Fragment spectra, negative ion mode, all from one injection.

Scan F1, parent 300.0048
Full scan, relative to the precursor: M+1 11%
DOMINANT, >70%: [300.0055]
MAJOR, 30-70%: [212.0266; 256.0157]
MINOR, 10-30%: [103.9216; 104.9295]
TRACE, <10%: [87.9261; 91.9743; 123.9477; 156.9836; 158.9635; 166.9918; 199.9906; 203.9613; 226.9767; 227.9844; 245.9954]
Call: Reads as inorganic or metal-containing ion. RT = 128 s CE 27.5.

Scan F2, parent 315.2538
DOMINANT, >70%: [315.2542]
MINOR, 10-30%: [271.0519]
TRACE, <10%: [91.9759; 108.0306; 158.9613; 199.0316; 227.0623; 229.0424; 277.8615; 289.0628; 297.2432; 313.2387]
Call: Likely formula C18H36O4 ([M-H]-, ion C18H35O4-). The spectrum may be mixed. RT = 128 s CE 27.5.

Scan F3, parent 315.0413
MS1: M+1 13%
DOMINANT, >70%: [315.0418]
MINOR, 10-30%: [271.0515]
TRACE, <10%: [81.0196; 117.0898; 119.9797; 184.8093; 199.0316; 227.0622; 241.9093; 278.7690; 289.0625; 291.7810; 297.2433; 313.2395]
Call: Likely formula C18H8N2O4 ([M-H]-, ion C18H7N2O4-). This scan alone may not settle the call. RT = 133 s CE 27.5.
Candidates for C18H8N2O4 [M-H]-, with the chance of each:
9-(dicyanomethylidene)fluorene-2,7-dicarboxylic acid, N#CC(C#N)=C1c2cc(C(=O)O)ccc2-c2ccc(C(=O)O)cc21, p=7%
O=C1NC(=O)c2c3ccccc3c3c4c(ccc1c24)C(=O)NC3=O (in silico), p=3%
something else, p=90%

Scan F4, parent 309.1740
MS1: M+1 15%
DOMINANT, >70%: [309.1746 [C14H29O5S- (precursor)]]
TRACE, <10%: [79.9576; 91.9746; 96.9609 [HO4S-]]
Call: Likely formula C14H30O5S ([M-H]-, ion C14H29O5S-). This scan alone may not settle the call. RT = 135 s CE 27.5.
Candidates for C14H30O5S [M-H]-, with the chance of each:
C12-ae1s (tentative), CCCCCCCCCCCCOCCOS(=O)(=O)O, p=8%
O=S(=O)(O)OCCCCCCCCCCCCCCO (in silico), p=8%
2-hydroxytetradecyl hydrogen sulfate, CCCCCCCCCCCCC(O)COS(=O)(=O)O, p=7%
something else, p=77%

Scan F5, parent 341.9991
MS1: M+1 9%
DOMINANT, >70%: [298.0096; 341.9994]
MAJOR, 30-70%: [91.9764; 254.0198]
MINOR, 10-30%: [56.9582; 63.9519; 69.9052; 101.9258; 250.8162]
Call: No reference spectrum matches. Formula candidates: C13H13BrNO5- (score 0.11, explains 52%). Mass differences fit CO2 to 298.0096. RT = 135 s CE 27.5.

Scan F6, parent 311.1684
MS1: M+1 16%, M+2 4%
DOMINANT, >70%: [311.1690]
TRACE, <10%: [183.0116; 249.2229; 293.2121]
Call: Likely formula C17H28O3S ([M-H]-, ion C17H27O3S-). RT = 140 s CE 27.5.

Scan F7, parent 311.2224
DOMINANT, >70%: [311.2211 [C18H31O4- (precursor)]]
MAJOR, 30-70%: [249.2227 [C17H29O-]; 293.2124 [C18H29O3-]]
MINOR, 10-30%: [183.0120]
Call: Tentatively the lipid FA 18:2;O2 (C18H32O4, [M-H]-). The spectrum may be mixed. RT = 140 s CE 27.5.

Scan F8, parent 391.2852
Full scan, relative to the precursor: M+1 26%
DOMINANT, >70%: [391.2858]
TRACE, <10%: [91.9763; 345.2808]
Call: Tentative composition C24H39O4-. RT = 141 s CE 27.5.

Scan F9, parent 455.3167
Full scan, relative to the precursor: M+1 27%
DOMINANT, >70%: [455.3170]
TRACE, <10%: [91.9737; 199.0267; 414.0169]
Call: Tentative composition C29H43O4-. This scan alone may not settle the call. RT = 141 s CE 27.5.

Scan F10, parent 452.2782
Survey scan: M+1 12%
DOMINANT, >70%: [227.2023 [C14H27O2-]]
MINOR, 10-30%: [224.0702 [C7H15NO5P-]]
TRACE, <10%: [78.9595; 452.2777 [C21H43NO7P- (precursor)]]
Call: Likely formula C21H44NO7P ([M-H]-, ion C21H43NO7P-). RT = 142 s CE 27.5.
Candidates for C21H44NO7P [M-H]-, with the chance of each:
CCCCCCCCCCCCCC(=O)OCC(O)COP(=O)(O)OCCN(C)C, p=30%
something else, p=70%

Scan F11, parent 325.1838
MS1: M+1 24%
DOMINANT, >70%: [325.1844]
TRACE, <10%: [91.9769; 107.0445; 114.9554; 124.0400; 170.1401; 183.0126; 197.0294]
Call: Tentative composition C18H29O3S-. RT = 144 s CE 27.5.

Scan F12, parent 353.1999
DOMINANT, >70%: [353.2006 [C16H33O6S- (precursor)]]
TRACE, <10%: [88.9328; 91.9729; 91.9777; 95.9610; 96.9612 [HO4S-]; 112.0601; 263.0013]
Call: Tentative composition C16H33O6S-. This ion alone may not settle the call. RT = 145 s CE 27.5.

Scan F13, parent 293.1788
DOMINANT, >70%: [293.1795 [C14H29O4S- (precursor)]]
MINOR, 10-30%: [96.9610 [HO4S-]]
TRACE, <10%: [193.1608 [C13H21O-]; 221.1550 [C14H21O2-]; 236.1057]
Call: [M-H]- of C14H30O4S; a weak lead is Myristyl sulfate, CCCCCCCCCCCCCCOS(=O)(=O)O or something close to it. RT = 153 s CE 27.5.
Candidates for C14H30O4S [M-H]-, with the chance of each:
Myristyl sulfate, CCCCCCCCCCCCCCOS(=O)(=O)O, p=50%
sodium-tetradecyl-sulfate, CCCCC(CC)CCC(CC(C)C)OS(=O)(=O)O, p=11%
something else, p=39%

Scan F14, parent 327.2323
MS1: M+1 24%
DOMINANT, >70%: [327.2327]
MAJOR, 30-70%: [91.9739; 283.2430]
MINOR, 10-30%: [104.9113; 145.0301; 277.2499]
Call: Likely formula C22H32O2 ([M-H]-, ion C22H31O2-). RT = 153 s CE 27.5.

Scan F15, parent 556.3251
DOMINANT, >70%: [271.2281 [C16H31O3-]]
MINOR, 10-30%: [224.0703 [C7H15NO5P-]]
TRACE, <10%: [91.9760; 279.2330 [C18H31O2-]; 496.3090 [C23H47NO8P-]]
Call: Tentatively the lipid LPC 16:0;O (C24H50NO8P, [M+HCOO]-). RT = 153 s CE 27.5.

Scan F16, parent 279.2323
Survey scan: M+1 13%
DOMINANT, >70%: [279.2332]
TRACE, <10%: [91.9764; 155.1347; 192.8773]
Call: Tentative composition C18H31O2-. May be an in-source fragment. RT = 156 s CE 27.5.

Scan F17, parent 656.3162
DOMINANT, >70%: [89.0251 [C3H5O3-]; 91.9741]
MAJOR, 30-70%: [112.9874 [C4HO4-]; 319.1740 [C13H28NaO7-]; 359.7119]
MINOR, 10-30%: [87.0880]
Call: Tentative composition C30H52NNaO11P-. This ion alone may not settle the call. RT = 156 s CE 27.5.

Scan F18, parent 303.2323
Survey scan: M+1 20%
DOMINANT, >70%: [303.2331 [C20H31O2- (precursor)]]
TRACE, <10%: [59.0137 [C2H3O2-]; 91.9771; 150.8509; 166.1336; 199.9276; 205.1967 [C15H25-]; 259.2431 [C19H31-]]
Call: Tentative composition C20H31O2-. RT = 156 s CE 27.5.

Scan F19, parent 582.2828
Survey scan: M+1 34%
DOMINANT, >70%: [327.2333]
MAJOR, 30-70%: [152.9971 [C3H6O5P-]; 283.2433 [C21H31-]]
MINOR, 10-30%: [222.0179 [C6H9NO6P-]; 229.1971 [C17H25-]; 254.0449; 582.2825 [C29H45NO9P- (precursor)]]
TRACE, <10%: [59.0137 [C2H3O2-]; 61.9881; 78.9597; 91.9747; 107.0876; 121.1040; 124.1649; 135.1197; 249.1868 [C16H25O2-]; 272.0536 [C7H15NO8P-]; 291.9599; 327.1938 [C14H32O6P-]; 449.0340; 550.2549; 554.9189]
Call: Tentative composition C29H45NO9P-. RT = 156 s CE 27.5.

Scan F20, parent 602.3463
DOMINANT, >70%: [303.2331 [C20H31O2-]]
MINOR, 10-30%: [224.0708 [C7H15NO5P-]; 528.3102 [C27H47NO7P-]]
TRACE, <10%: [59.0137 [C2H3O2-]; 63.0147; 79.8900; 91.9732; 91.9786; 178.0864; 259.2436 [C19H31-]; 260.2591 [C15H34NO2-]; 392.3837; 432.1771; 491.9218]
Call: Probably LPC 20:4, C28H50NO7P, as [M+CH3COO]-. RT = 156 s CE 27.5.

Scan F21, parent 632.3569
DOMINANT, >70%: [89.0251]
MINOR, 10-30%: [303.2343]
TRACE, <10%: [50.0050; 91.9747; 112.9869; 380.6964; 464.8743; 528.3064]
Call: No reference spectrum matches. Formula candidates: C39H51FNO3S- (score 0.13, explains 87%). Fragments with one fitting formula: 89.0251 C3H5O3-. Possible markers: 89.0251 (lactate). The spectrum may be mixed. RT = 156 s CE 27.5.

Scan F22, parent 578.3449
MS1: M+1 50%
DOMINANT, >70%: [279.2332 [C18H31O2-]]
MINOR, 10-30%: [224.0696 [C7H15NO5P-]; 504.3109 [C25H47NO7P-]]
TRACE, <10%: [59.0137 [C2H3O2-]; 91.9760; 242.0810; 303.2330 [C20H31O2-]]
Call: Probably LPC 18:2, C26H50NO7P, as [M+CH3COO]-. RT = 159 s CE 27.5.

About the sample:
Species: Mus musculus
MS platform: Thermo Q Exactive Orbitrap
Treatment: vehicle
Material: blood plasma
Medium: control diet
Run details: diet: ctrl; sample source: Plasma; chromatography: Reversed phase; Thermo Acclaim C30 (150 x 2.1mm,3um)
Project: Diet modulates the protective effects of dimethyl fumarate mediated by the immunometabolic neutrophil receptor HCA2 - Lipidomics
